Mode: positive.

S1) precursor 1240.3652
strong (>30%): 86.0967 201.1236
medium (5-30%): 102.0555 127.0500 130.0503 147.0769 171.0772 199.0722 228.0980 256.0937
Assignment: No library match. No formula scored well. By mass alone: 171.0772 C7H11N2O3+, 147.0769 C5H11N2O3+, 130.0503 C5H8NO3+, 127.0500 C5H7N2O2+, 102.0555 C4H8NO2+, 86.0967 C5H12N+. Retention 3.1 min.

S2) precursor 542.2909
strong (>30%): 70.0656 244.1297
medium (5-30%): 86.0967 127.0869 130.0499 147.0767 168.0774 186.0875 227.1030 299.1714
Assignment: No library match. Tentative formulas, best first: C26H44N3O7S+, score 0.38. By mass alone: 147.0767 C5H11N2O3+, 130.0499 C5H8NO3+, 127.0869 C6H11N2O+, 86.0967 C5H12N+, 70.0656 C4H8N+. Retention 1.5 min.

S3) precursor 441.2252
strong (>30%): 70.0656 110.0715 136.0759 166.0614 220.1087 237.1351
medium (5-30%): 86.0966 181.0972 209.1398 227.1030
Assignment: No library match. Tentative formulas, best first: C22H29N6O4+, score 0.35. By mass alone: 136.0759 C8H10NO+, 110.0715 C5H8N3+, 86.0966 C5H12N+, 70.0656 C4H8N+. Retention 1.9 min.

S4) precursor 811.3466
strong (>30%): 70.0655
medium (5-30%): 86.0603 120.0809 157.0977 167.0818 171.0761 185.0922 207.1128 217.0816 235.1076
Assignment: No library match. No formula scored well. By mass alone: 171.0761 C7H11N2O3+, 167.0818 C8H11N2O2+, 157.0977 C7H13N2O2+, 120.0809 C8H10N+, 86.0603 C4H8NO+, 70.0655 C4H8N+. Retention 3.6 min.

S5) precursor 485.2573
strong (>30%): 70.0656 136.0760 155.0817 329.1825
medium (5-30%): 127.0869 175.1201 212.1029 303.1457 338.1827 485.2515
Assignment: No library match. No formula scored well. By mass alone: 155.0817 C7H11N2O2+, 136.0760 C8H10NO+, 127.0869 C6H11N2O+, 70.0656 C4H8N+. Retention 2.2 min.

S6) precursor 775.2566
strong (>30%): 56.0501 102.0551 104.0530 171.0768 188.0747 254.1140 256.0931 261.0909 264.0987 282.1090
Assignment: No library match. No formula scored well. By mass alone: 171.0768 C7H11N2O3+, 102.0551 C4H8NO2+, 56.0501 C3H6N+. Retention 3.1 min.

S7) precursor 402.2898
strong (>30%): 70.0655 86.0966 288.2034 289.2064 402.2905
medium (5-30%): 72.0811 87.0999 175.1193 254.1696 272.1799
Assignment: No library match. No formula scored well. By mass alone: 86.0966 C5H12N+, 72.0811 C4H10N+, 70.0655 C4H8N+. Retention 1.7 min.

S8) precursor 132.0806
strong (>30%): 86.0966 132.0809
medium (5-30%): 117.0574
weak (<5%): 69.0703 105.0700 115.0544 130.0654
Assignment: Composition C9H10N+; not identified further. Retention 1.5 min.

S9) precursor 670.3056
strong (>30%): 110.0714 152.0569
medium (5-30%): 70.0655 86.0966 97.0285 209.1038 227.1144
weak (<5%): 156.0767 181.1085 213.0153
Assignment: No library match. No formula scored well. By mass alone: 110.0714 C5H8N3+, 97.0285 C5H5O2+, 86.0966 C5H12N+, 70.0655 C4H8N+. Retention 1.6 min.

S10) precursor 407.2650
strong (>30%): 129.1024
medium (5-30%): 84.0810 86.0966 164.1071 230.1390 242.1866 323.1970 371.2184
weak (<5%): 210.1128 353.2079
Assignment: [M+H]+ of C21H34N4O4; a weak lead is Ile-Lys-Phe, CCC(C)C(N)C(=O)NC(CCCCN)C(=O)NC(Cc1ccccc1)C(=O)O or something close to it. Likely class: Polypeptides. Retention 2.3 min.
Candidates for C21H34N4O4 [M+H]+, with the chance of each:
- Ile-Lys-Phe, CCC(C)C(N)C(=O)NC(CCCCN)C(=O)NC(Cc1ccccc1)C(=O)O 0.59
- other 0.41
Fragment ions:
- 323.1970 = C17H27N2O4+ (C4H8N2 lost)
- 242.1866 = C12H24N3O2+
- 230.1390 = C11H20NO4+
- 210.1128 = C11H16NO3+
- 164.1071 = C10H14NO+
- 129.1024 = C6H13N2O+
- 86.0966 = C5H12N+
- 84.0810 = C5H10N+

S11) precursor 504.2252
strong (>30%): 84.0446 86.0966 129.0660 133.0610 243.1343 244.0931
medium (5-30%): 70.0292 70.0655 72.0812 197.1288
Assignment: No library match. Tentative formulas, best first: C27H30N5O5+, score 0.19. By mass alone: 129.0660 C5H9N2O2+, 86.0966 C5H12N+, 84.0446 C4H6NO+, 72.0812 C4H10N+, 70.0655 C4H8N+, 70.0292 C3H4NO+. Retention 2.0 min.

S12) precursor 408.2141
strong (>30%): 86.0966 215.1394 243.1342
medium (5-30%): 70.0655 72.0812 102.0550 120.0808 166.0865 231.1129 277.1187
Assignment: [M+H]+ of C20H29N3O6; a weak lead is Ile-Glu-Phe, CCC(C)C(N)C(=O)NC(CCC(=O)O)C(=O)NC(Cc1ccccc1)C(=O)O or something close to it. Retention 4.3 min.
Candidates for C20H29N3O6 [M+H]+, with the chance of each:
- Ile-Glu-Phe, CCC(C)C(N)C(=O)NC(CCC(=O)O)C(=O)NC(Cc1ccccc1)C(=O)O 0.34
- Leu-Glu-Phe, CC(C)CC(N)C(=O)NC(CCC(=O)O)C(=O)NC(Cc1ccccc1)C(=O)O 0.09
- Glu-Ile-Phe, CCC(C)C(NC(=O)C(N)CCC(=O)O)C(=O)NC(Cc1ccccc1)C(=O)O 0.04
- other 0.53
Fragment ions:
- 277.1187 = C14H17N2O4+
- 243.1342 = C11H19N2O4+
- 231.1129 = C13H15N2O2+
- 215.1394 = C10H19N2O3+
- 166.0865 = C9H12NO2+
- 120.0808 = C8H10N+
- 102.0550 = C4H8NO2+
- 86.0966 = C5H12N+
- 72.0812 = C4H10N+
- 70.0655 = C4H8N+

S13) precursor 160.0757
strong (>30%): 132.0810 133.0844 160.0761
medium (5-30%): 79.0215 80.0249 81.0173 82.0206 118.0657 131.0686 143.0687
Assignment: Composition C10H10NO+; not identified further. Retention 1.5 min.

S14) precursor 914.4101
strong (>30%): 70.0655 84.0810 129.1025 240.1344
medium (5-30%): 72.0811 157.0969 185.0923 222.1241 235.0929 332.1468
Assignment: Ion formula probably C38H60N9O17+. Retention 2.3 min.
Fragment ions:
- 240.1344 = C11H18N3O3+
- 235.0929 = C8H15N2O6+
- 222.1241 = C11H16N3O2+
- 185.0923 = C8H13N2O3+
- 157.0969 = C7H13N2O2+
- 129.1025 = C6H13N2O+
- 84.0810 = C5H10N+
- 72.0811 = C4H10N+
- 70.0655 = C4H8N+

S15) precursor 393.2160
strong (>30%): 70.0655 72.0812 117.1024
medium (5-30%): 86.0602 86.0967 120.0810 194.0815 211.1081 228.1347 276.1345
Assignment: [M+H]+ of C19H28N4O5; probably Val-Gln-Phe, CC(C)C(N)C(=O)NC(CCC(N)=O)C(=O)NC(Cc1ccccc1)C(=O)O or a near isomer. Likely class: Polypeptides. Retention 3.3 min.
Candidates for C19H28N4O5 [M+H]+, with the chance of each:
- Val-Gln-Phe, CC(C)C(N)C(=O)NC(CCC(N)=O)C(=O)NC(Cc1ccccc1)C(=O)O 0.74
- other 0.26
Fragment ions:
- 276.1345 = C14H18N3O3+
- 228.1347 = C10H18N3O3+
- 211.1081 = C10H15N2O3+
- 194.0815 = C10H12NO3+
- 120.0810 = C8H10N+
- 117.1024 = C5H13N2O+
- 86.0967 = C5H12N+
- 86.0602 = C4H8NO+
- 72.0812 = C4H10N+
- 70.0655 = C4H8N+

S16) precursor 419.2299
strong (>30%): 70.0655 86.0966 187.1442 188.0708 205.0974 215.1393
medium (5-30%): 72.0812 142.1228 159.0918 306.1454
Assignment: [M+H]+ of C21H30N4O5; a weak lead is CCC(C)C(N)C(=O)NC(C(=O)NC(Cc1c[nH]c2ccccc12)C(=O)O)C(C)O or something close to it. Likely class: Polypeptides. Retention 4.6 min.
Candidates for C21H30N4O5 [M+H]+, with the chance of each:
- CCC(C)C(N)C(=O)NC(C(=O)NC(Cc1c[nH]c2ccccc12)C(=O)O)C(C)O 0.34
- CCC(C)C(NC(=O)C(N)C(C)O)C(=O)NC(Cc1c[nH]c2ccccc12)C(=O)O 0.03
- other 0.63
Fragment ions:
- 306.1454 = C15H20N3O4+
- 215.1393 = C10H19N2O3+
- 205.0974 = C11H13N2O2+
- 188.0708 = C11H10NO2+
- 187.1442 = C9H19N2O2+
- 159.0918 = C10H11N2+
- 142.1228 = C8H16NO+
- 86.0966 = C5H12N+
- 72.0812 = C4H10N+
- 70.0655 = C4H8N+

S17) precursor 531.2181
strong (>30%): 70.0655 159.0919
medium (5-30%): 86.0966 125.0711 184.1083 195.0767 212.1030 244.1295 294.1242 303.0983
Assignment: Ion formula probably C24H31N6O8+. This scan alone may not settle the call. Retention 3.6 min.
Candidates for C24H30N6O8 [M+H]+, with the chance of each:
- NC(=O)CC(N)C(=O)N1CCCC1C(=O)NC(Cc1c[nH]c2ccccc12)C(=O)NC(CC(=O)O)C(=O)O (in silico) 0.12
- other 0.88
Fragment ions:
- 303.0983 = C15H15N2O5+
- 294.1242 = C17H16N3O2+
- 244.1295 = C10H18N3O4+
- 212.1030 = C9H14N3O3+
- 195.0767 = C9H11N2O3+
- 184.1083 = C8H14N3O2+
- 159.0919 = C10H11N2+
- 125.0711 = C6H9N2O+
- 86.0966 = C5H12N+
- 70.0655 = C4H8N+

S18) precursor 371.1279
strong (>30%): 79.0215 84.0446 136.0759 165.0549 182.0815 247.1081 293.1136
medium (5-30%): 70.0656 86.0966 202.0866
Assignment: Likely formula C16H22N2O6S ([M+H]+, ion C16H23N2O6S+). Retention 2.4 min.
Fragment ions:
- 293.1136 = C14H17N2O5+ (C2H6OS lost)
- 247.1081 = C13H15N2O3+
- 202.0866 = C12H12NO2+
- 182.0815 = C9H12NO3+
- 165.0549 = C9H9O3+
- 136.0759 = C8H10NO+
- 86.0966 = C5H12N+
- 84.0446 = C4H6NO+
- 79.0215 = C2H7OS+
- 70.0656 = C4H8N+

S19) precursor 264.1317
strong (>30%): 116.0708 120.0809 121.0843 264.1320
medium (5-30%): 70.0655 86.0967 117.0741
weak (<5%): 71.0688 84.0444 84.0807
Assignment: [M+Na]+ of C11H19N3O3; a weak lead is CC(C)CC1NC(=O)C(CCC(N)=O)NC1=O or something close to it. Likely class: Carboxylic acids and derivatives. Another ion of the same compound would help confirm this. Retention 2.0 min.
Fragment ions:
- 264.1320 = C11H19N3NaO3+ (precursor)
- 120.0809 = C8H10N+
- 116.0708 = C5H10NO2+
- 86.0967 = C5H12N+
- 84.0807 = C5H10N+
- 84.0444 = C4H6NO+
- 70.0655 = C4H8N+

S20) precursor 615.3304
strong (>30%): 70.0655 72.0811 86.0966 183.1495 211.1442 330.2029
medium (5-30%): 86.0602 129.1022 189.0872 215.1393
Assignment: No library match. No formula scored well. By mass alone: 129.1022 C6H13N2O+, 86.0966 C5H12N+, 86.0602 C4H8NO+, 72.0811 C4H10N+, 70.0655 C4H8N+. Retention 4.0 min.

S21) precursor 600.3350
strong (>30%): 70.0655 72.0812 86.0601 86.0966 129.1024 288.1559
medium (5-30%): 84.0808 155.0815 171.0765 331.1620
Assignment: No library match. No formula scored well. By mass alone: 171.0765 C7H11N2O3+, 155.0815 C7H11N2O2+, 129.1024 C6H13N2O+, 86.0966 C5H12N+, 86.0601 C4H8NO+, 84.0808 C5H10N+, 72.0812 C4H10N+, 70.0655 C4H8N+. Retention 4.0 min.

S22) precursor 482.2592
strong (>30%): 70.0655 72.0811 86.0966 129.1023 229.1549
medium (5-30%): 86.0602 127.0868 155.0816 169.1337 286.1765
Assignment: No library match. Tentative formulas, best first: C20H37N5NaO7+, score 0.11. By mass alone: 169.1337 C9H17N2O+, 155.0816 C7H11N2O2+, 129.1023 C6H13N2O+, 127.0868 C6H11N2O+, 86.0966 C5H12N+, 86.0602 C4H8NO+, 72.0811 C4H10N+, 70.0655 C4H8N+. Retention 4.0 min.

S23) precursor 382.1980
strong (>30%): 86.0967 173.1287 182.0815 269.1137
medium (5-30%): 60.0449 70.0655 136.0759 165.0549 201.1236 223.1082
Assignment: [M+H]+ of C18H27N3O6; a weak lead is Ile-Ser-Tyr, CCC(C)C(N)C(=O)NC(CO)C(=O)NC(Cc1ccc(O)cc1)C(=O)O or something close to it. Likely class: Polypeptides. Retention 2.3 min.
Candidates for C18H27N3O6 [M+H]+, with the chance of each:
- Ile-Ser-Tyr, CCC(C)C(N)C(=O)NC(CO)C(=O)NC(Cc1ccc(O)cc1)C(=O)O 0.54
- other 0.46
Fragment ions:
- 269.1137 = C12H17N2O5+
- 223.1082 = C11H15N2O3+
- 201.1236 = C9H17N2O3+
- 182.0815 = C9H12NO3+
- 173.1287 = C8H17N2O2+
- 165.0549 = C9H9O3+
- 136.0759 = C8H10NO+
- 86.0967 = C5H12N+
- 70.0655 = C4H8N+
- 60.0449 = C2H6NO+

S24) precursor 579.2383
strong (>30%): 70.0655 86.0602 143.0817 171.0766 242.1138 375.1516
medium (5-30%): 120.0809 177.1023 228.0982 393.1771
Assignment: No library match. No formula scored well. By mass alone: 171.0766 C7H11N2O3+, 143.0817 C6H11N2O2+, 120.0809 C8H10N+, 86.0602 C4H8NO+, 70.0655 C4H8N+. Retention 2.1 min.

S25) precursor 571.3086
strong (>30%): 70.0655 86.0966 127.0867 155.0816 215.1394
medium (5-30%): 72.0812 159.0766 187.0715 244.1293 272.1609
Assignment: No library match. Tentative formulas, best first: C25H43N6O9+, score 0.22. By mass alone: 159.0766 C6H11N2O3+, 155.0816 C7H11N2O2+, 127.0867 C6H11N2O+, 86.0966 C5H12N+, 72.0812 C4H10N+, 70.0655 C4H8N+. Retention 4.0 min.

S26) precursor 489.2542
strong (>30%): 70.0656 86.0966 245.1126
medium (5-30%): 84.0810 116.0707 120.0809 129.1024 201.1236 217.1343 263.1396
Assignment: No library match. No formula scored well. By mass alone: 129.1024 C6H13N2O+, 120.0809 C8H10N+, 116.0707 C5H10NO2+, 86.0966 C5H12N+, 84.0810 C5H10N+, 70.0656 C4H8N+. Retention 3.3 min.

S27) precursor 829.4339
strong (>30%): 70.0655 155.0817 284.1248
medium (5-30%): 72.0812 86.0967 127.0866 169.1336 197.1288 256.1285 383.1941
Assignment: Likely formula C36H60N8O14 ([M+H]+, ion C36H61N8O14+). Retention 3.8 min.
Fragment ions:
- 197.1288 = C10H17N2O2+
- 169.1336 = C9H17N2O+
- 155.0817 = C7H11N2O2+
- 127.0866 = C6H11N2O+
- 86.0967 = C5H12N+
- 72.0812 = C4H10N+
- 70.0655 = C4H8N+

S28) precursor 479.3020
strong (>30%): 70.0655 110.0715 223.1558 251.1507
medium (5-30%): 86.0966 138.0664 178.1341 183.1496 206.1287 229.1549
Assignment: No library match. Tentative formulas, best first: C28H39N4O3+, score 0.21. By mass alone: 138.0664 C6H8N3O+, 110.0715 C5H8N3+, 86.0966 C5H12N+, 70.0655 C4H8N+. Retention 2.7 min.

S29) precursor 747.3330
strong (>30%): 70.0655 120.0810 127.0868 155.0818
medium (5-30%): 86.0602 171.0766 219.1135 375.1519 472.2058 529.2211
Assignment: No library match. No formula scored well. By mass alone: 171.0766 C7H11N2O3+, 155.0818 C7H11N2O2+, 127.0868 C6H11N2O+, 120.0810 C8H10N+, 86.0602 C4H8NO+, 70.0655 C4H8N+. Retention 2.9 min.

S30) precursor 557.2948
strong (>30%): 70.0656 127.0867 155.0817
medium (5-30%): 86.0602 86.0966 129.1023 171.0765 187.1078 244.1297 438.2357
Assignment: Ion formula probably C24H41N6O9+. Retention 1.6 min.
Fragment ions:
- 438.2357 = C20H32N5O6+
- 244.1297 = C10H18N3O4+
- 187.1078 = C8H15N2O3+
- 171.0765 = C7H11N2O3+
- 155.0817 = C7H11N2O2+
- 129.1023 = C6H13N2O+
- 127.0867 = C6H11N2O+
- 86.0966 = C5H12N+
- 86.0602 = C4H8NO+
- 70.0656 = C4H8N+

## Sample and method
Sample origin: Bacteroides thetaiotaomicron
Instrument: Q Exactive
Preparation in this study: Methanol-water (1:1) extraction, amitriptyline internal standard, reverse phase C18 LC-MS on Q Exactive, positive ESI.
Strain: VPI-5482
Dose: 10 uL
Material: culture supernatant
Setting: anaerobic
Extract: methanol-water (1:1)
Medium: diluted BHI
Method: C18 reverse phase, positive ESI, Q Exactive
Treatment: none (BHI only)
Time: 6 h
Dataset: Bacteroides thetaiotaomicron
